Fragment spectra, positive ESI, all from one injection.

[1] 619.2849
LOW ABUNDANCE (<8%): 98.0640, 104.0573, 120.0864, 126.0606, 130.0556, 167.1261, 183.1578, 195.1217, 206.1106, 211.1545, 217.1439, 227.1137, 252.1371, 279.1292, 286.1900, 316.2021, 343.2061, 376.1871, 617.3597
LESS ABUNDANT (8-33%): 70.0682, 147.0831 [C7H15OS+], 245.1432, 251.1335, 342.2021
ABUNDANT (>33%): 244.1410 [C9H18N5O3+], 341.1990
Best ion formula, uncertain: C29H43N6O7S+. A better scan would help confirm this. Retention 3.5 min.

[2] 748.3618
LOW ABUNDANCE (<8%): 84.0841, 116.0756, 129.1078, 130.0924, 167.0889, 185.1005, 218.1469, 243.0918, 262.1058, 340.1491, 358.1598, 391.2531, 488.3105, 746.3907
LESS ABUNDANT (8-33%): 70.0679, 147.1193 [C8H19S+], 217.1435, 226.1656 [C10H20N5O+], 233.1062, 245.1402, 245.1800, 261.1027
ABUNDANT (>33%): 244.1768 [C10H22N5O2+]
Best ion formula, uncertain: C35H54N7O9S+. A better scan would help confirm this. Retention 3.4 min.
Chance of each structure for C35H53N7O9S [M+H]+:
- CSCCC(NC(=O)C(N)CCC(=O)O)C(=O)N1CCCC1C(=O)NC(Cc1ccccc1)C(=O)N1CCCC1C(=O)NC(CCCCN)C(=O)O (0.47)
- other (0.53)

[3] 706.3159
LOW ABUNDANCE (<8%): 98.0649, 101.0754, 104.0575, 115.0917, 120.0861, 167.1265, 198.1332 [C8H16N5O+], 206.1095, 227.1336, 252.1372, 305.1773, 313.1667, 314.1507, 341.1994
LESS ABUNDANT (8-33%): 70.0681, 126.0607, 195.1223, 216.1081 [C7H14N5O3+], 217.0925 [C7H13N4O4+], 226.1298, 234.1202 [C7H16N5O4+], 251.1340, 279.1305 [C9H19N4O6+], 323.1879, 332.1810, 429.2390
ABUNDANT (>33%): 331.1780, 428.2356
Best ion formula, uncertain: C32H48N7O9S+. A better scan would help confirm this. Retention 3.5 min.
Chance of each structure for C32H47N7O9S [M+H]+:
- CSCCC(N)C(=O)NC(Cc1ccccc1)C(=O)N1CCCC1C(=O)N1CCCC1C(=O)NC(CCC(N)=O)C(=O)NC(CO)C(=O)O (in silico) (0.12)
- other (0.88)

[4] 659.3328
LOW ABUNDANCE (<8%): 72.0839, 120.0867, 141.1097, 143.1253, 148.0679, 169.1053, 171.1212, 183.1576, 211.1546, 218.1469, 225.1104, 244.1413, 268.1791 [C17H22N3+], 392.2014, 415.2551, 490.2598
LESS ABUNDANT (8-33%): 70.0683, 217.1443, 246.1289, 489.2597
ABUNDANT (>33%): 245.1255
Best ion formula, uncertain: C32H47N6O9+. A better scan would help confirm this. Retention 3.5 min.
Chance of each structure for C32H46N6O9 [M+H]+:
- CC(NC(=O)C(N)C(C)C)C(=O)N1CCCC1C(=O)NC(Cc1ccccc1)C(=O)N1CCCC1C(=O)NC(CCC(=O)O)C(=O)O (0.45)
- other (0.55)

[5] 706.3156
LOW ABUNDANCE (<8%): 98.0644, 101.0754, 104.0581, 120.0860, 126.0607, 167.1259, 198.1327, 206.1096, 227.1333, 244.1421, 252.1360, 305.1767, 313.1667, 314.1506, 332.1810, 341.1996
LESS ABUNDANT (8-33%): 70.0681, 195.1223, 216.1088 [C7H14N5O3+], 217.0925 [C7H13N4O4+], 226.1294, 234.1197 [C7H16N5O4+], 251.1337, 279.1303 [C9H19N4O6+], 323.1880, 429.2391
ABUNDANT (>33%): 331.1778, 428.2358
C32H48N7O9S+; most likely C32H47N7O9S as [M+H]+. No structure assigned. A better scan would help confirm this. Retention 3.5 min.
Chance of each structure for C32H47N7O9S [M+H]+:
- CSCCC(N)C(=O)NC(Cc1ccccc1)C(=O)N1CCCC1C(=O)N1CCCC1C(=O)NC(CCC(N)=O)C(=O)NC(CO)C(=O)O (in silico) (0.13)
- other (0.87)

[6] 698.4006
LOW ABUNDANCE (<8%): 86.0998, 257.1263, 269.1812, 295.1983, 300.1700 [C17H22N3O2+], 319.1841, 365.2364, 383.2481, 529.3317
LESS ABUNDANT (8-33%): 143.1244, 171.1204, 184.1613, 199.1169, 212.1566, 215.1492 [C9H19N4O2+], 218.1313, 268.1784, 294.1956 [C19H24N3+], 313.2104, 318.1811 [C17H24N3O3+], 483.3230, 528.3282
ABUNDANT (>33%): 70.0679, 183.1577, 211.1539, 217.1282 [C8H17N4O3+], 312.2071 [C19H26N3O+], 482.3206
Best ion formula, uncertain: C32H56N7O10+. A better scan would help confirm this. Retention 3.4 min.

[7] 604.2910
LOW ABUNDANCE (<8%): 98.0643, 137.0847, 181.1049, 198.1405, 228.1159, 244.1397 [C9H18N5O3+], 298.1894, 327.1908, 490.2603
LESS ABUNDANT (8-33%): 72.0837, 170.1447, 201.1329 [C8H17N4O2+], 229.1292 [C9H17N4O3+], 234.1429, 245.1239 [C9H17N4O4+], 262.1403, 342.1971 [C11H28N5O7+], 360.2105, 489.2590
ABUNDANT (>33%): 70.0679, 116.0756, 136.0817, 169.1413, 197.1375, 227.1133, 233.1395, 261.1354 [C13H17N4O2+], 326.1870
Best ion formula, uncertain: C29H42N5O9+. A better scan would help confirm this. Retention 3.4 min.
Chance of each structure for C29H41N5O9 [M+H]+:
- beta-casochemotide-1, CC(C)C(NC(=O)C1CCCN1C(=O)C(N)Cc1ccc(O)cc1)C(=O)NC(CCC(=O)O)C(=O)N1CCCC1C(=O)O (0.34)
- other (0.66)

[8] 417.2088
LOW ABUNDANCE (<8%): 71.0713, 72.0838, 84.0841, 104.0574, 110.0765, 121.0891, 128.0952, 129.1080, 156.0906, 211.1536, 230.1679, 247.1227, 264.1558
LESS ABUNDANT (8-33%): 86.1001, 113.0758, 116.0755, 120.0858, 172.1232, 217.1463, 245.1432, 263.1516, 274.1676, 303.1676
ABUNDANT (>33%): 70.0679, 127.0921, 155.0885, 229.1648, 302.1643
Best ion formula, uncertain: C21H29N4O5+. A better scan would help confirm this. Retention 3.4 min.

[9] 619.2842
LOW ABUNDANCE (<8%): 98.0650, 104.0575, 120.0859, 126.0606, 130.0554, 155.0888, 183.1583, 195.1226, 206.1100, 211.1537, 217.1449, 227.1146, 279.1294, 286.1902, 343.2069, 376.1898, 617.3580
LESS ABUNDANT (8-33%): 70.0681, 147.0831 [C7H15OS+], 245.1434, 251.1333, 342.2026
ABUNDANT (>33%): 244.1410 [C9H18N5O3+], 341.1989
C29H43N6O7S+; most likely C29H42N6O7S as [M+H]+. No structure assigned. A better scan would help confirm this. Retention 3.5 min.
Chance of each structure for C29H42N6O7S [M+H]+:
- CSCCC(N)C(=O)NC(Cc1ccccc1)C(=O)N1CCCC1C(=O)N1CCCC1C(=O)NC(CCC(N)=O)C(=O)O (in silico) (0.16)
- other (0.84)

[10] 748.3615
LOW ABUNDANCE (<8%): 84.0844, 101.1118, 116.0755, 120.0856, 129.1080, 130.0918, 167.0889, 185.1004, 218.1465, 246.1431, 262.1054, 340.1484, 358.1611, 391.2524, 488.3107, 746.3885
LESS ABUNDANT (8-33%): 70.0678, 147.1193 [C8H19S+], 217.1434, 226.1653 [C10H20N5O+], 233.1062, 245.1397, 245.1798, 261.1025
ABUNDANT (>33%): 244.1768 [C10H22N5O2+]
Best ion formula, uncertain: C35H54N7O9S+. A better scan would help confirm this. Retention 3.4 min.
Chance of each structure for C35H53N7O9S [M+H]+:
- CSCCC(NC(=O)C(N)CCC(=O)O)C(=O)N1CCCC1C(=O)NC(Cc1ccccc1)C(=O)N1CCCC1C(=O)NC(CCCCN)C(=O)O (0.47)
- other (0.53)

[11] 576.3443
LOW ABUNDANCE (<8%): 111.0792, 166.0691, 179.1457, 212.1580, 234.1355, 327.2269, 330.2100, 439.3137, 462.3137
LESS ABUNDANT (8-33%): 70.0682, 86.1003, 116.0760, 138.0726, 184.1614, 206.1390, 224.1694, 229.1661, 252.1659, 461.3105
ABUNDANT (>33%): 110.0764, 178.1425, 183.1582, 211.1545 [C10H19N4O+], 223.1666, 251.1627, 326.2236 [C20H28N3O+]
C28H46N7O6+; most likely C28H45N7O6 as [M+H]+. No structure assigned. Class: Polypeptides. A better scan would help confirm this. Retention 3.5 min.
Chance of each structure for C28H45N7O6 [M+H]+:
- CC(C)CC(NC(=O)C1CCCN1C(=O)C(CC(C)C)NC(=O)C(N)Cc1cnc[nH]1)C(=O)N1CCCC1C(=O)O (0.30)
- CC(C)CC(N)C(=O)NC(Cc1cnc[nH]1)C(=O)N1CCCC1C(=O)NC(CC(C)C)C(=O)N1CCCC1C(=O)O (in silico) (0.04)
- other (0.66)

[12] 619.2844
LOW ABUNDANCE (<8%): 98.0643, 104.0572, 120.0859, 126.0604, 130.0557, 167.1264, 195.1215, 206.1099, 211.1544, 217.1437, 227.1141, 252.1373, 279.1302, 286.1897, 343.2049, 357.2297, 376.1871, 617.3610
LESS ABUNDANT (8-33%): 70.0679, 147.0829 [C7H15OS+], 183.1580, 245.1435, 251.1327, 342.2010
ABUNDANT (>33%): 244.1406 [C9H18N5O3+], 341.1979
C29H43N6O7S+; most likely C29H42N6O7S as [M+H]+. No structure assigned. A better scan would help confirm this. Retention 3.4 min.
Chance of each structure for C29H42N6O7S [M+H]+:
- CSCCC(N)C(=O)NC(Cc1ccccc1)C(=O)N1CCCC1C(=O)N1CCCC1C(=O)NC(CCC(N)=O)C(=O)O (in silico) (0.16)
- other (0.84)

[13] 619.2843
LOW ABUNDANCE (<8%): 98.0646, 104.0575, 120.0859, 126.0607, 130.0555, 183.1576, 195.1227, 206.1097, 211.1548, 217.1429, 227.1140, 252.1377, 279.1305, 286.1901, 343.2082, 376.1868, 617.3575
LESS ABUNDANT (8-33%): 70.0681, 147.0832 [C7H15OS+], 245.1434, 251.1330, 342.2011
ABUNDANT (>33%): 244.1407 [C9H18N5O3+], 341.1983
Best ion formula, uncertain: C29H43N6O7S+. A better scan would help confirm this. Retention 3.5 min.
Chance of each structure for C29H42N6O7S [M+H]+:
- CSCCC(N)C(=O)NC(Cc1ccccc1)C(=O)N1CCCC1C(=O)N1CCCC1C(=O)NC(CCC(N)=O)C(=O)O (in silico) (0.14)
- other (0.86)

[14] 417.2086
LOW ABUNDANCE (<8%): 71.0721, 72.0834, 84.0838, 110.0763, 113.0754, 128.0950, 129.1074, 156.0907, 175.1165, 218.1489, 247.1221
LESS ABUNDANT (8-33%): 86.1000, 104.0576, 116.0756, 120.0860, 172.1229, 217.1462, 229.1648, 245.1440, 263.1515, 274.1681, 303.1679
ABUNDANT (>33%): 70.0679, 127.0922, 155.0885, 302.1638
Best ion formula, uncertain: C21H29N4O5+. A better scan would help confirm this. Much of the strong signal is not assigned to this ion. Retention 3.4 min.

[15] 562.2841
LOW ABUNDANCE (<8%): 86.1000, 130.0919, 141.0729, 157.1046, 183.1575, 203.1121 [C7H15N4O3+], 300.2066, 316.1485, 334.1591
LESS ABUNDANT (8-33%): 70.0682, 104.0576, 175.1161 [C9H19OS+], 185.1008 [C10H17OS+], 230.1690, 360.2122 [C16H30N3O6+]
ABUNDANT (>33%): 229.1657
C24H44N5O8S+; most likely C24H43N5O8S as [M+H]+. No structure assigned. A better scan would help confirm this. Retention 3.5 min.

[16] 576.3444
LOW ABUNDANCE (<8%): 111.0791, 166.0690, 179.1457, 212.1578, 234.1353, 327.2267, 330.2100, 439.3138, 462.3131
LESS ABUNDANT (8-33%): 70.0681, 86.1003, 116.0759, 138.0727, 184.1614, 206.1389, 224.1693, 229.1659, 252.1656, 461.3100
ABUNDANT (>33%): 110.0763, 178.1424, 183.1580, 211.1544 [C10H19N4O+], 223.1664, 251.1626, 326.2234 [C20H28N3O+]
C28H46N7O6+; most likely C28H45N7O6 as [M+H]+. No structure assigned. A better scan would help confirm this. Retention 3.5 min.
Chance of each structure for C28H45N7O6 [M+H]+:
- CC(C)CC(NC(=O)C1CCCN1C(=O)C(CC(C)C)NC(=O)C(N)Cc1cnc[nH]1)C(=O)N1CCCC1C(=O)O (0.27)
- CC(C)CC(N)C(=O)NC(Cc1cnc[nH]1)C(=O)N1CCCC1C(=O)NC(CC(C)C)C(=O)N1CCCC1C(=O)O (in silico) (0.03)
- other (0.70)

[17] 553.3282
LOW ABUNDANCE (<8%): 126.0610, 155.1255, 167.0901, 183.1213, 195.0860, 230.1241 [C8H16N5O3+], 239.1507, 267.1472, 308.1747, 326.1894, 343.2158
LESS ABUNDANT (8-33%): 86.1002, 120.0860, 136.0822, 183.1579, 184.1169, 200.1486 [C8H18N5O+], 211.1545 [C10H19N4O+], 212.1134, 230.1692, 244.1422, 309.1619, 325.2042, 327.2278
ABUNDANT (>33%): 70.0682, 229.1660, 245.1253 [C9H17N4O4+], 326.2234 [C20H28N3O+]
C26H45N6O7+; most likely C26H44N6O7 as [M+H]+. No structure assigned. Class: Polypeptides. A better scan would help confirm this. Retention 3.5 min.

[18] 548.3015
LOW ABUNDANCE (<8%): 72.0840, 86.1002, 110.0762, 116.0763, 137.0855, 143.1245, 184.1608, 229.1662, 234.1435, 235.1551, 244.1413, 261.1358, 263.1515, 279.1480, 377.2096, 431.2501, 546.3213
LESS ABUNDANT (8-33%): 189.1334 [C7H17N4O2+], 211.1550 [C10H19N4O+], 233.1405 [C12H17N4O+], 287.1945, 376.2056
ABUNDANT (>33%): 70.0680, 136.0822, 183.1580, 286.1905
Best ion formula, uncertain: C25H43N5NaO7+. Another ion of the same compound would help confirm this. Retention 3.5 min.

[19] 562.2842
LOW ABUNDANCE (<8%): 130.0926, 141.0721, 157.1045, 183.1581, 203.1120 [C7H15N4O3+], 300.2069, 316.1471, 334.1598
LESS ABUNDANT (8-33%): 70.0679, 104.0574, 175.1160 [C9H19OS+], 185.1011, 230.1688, 360.2136
ABUNDANT (>33%): 229.1656
C24H44N5O8S+; most likely C24H43N5O8S as [M+H]+. No structure assigned. A better scan would help confirm this. Retention 3.5 min.

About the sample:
Sample origin: Burkholderia
Acquired on: impact
Sample metadata: extract: solid-phase extraction; medium: LB; strain: Burkholderia cenocepacia J2315 hmgA variant; time: 48 h; genotype: hmgA variant
Data set: Burkholderia trimethoprim LB
Tags: Burkholderia, Trimethoprim
MassIVE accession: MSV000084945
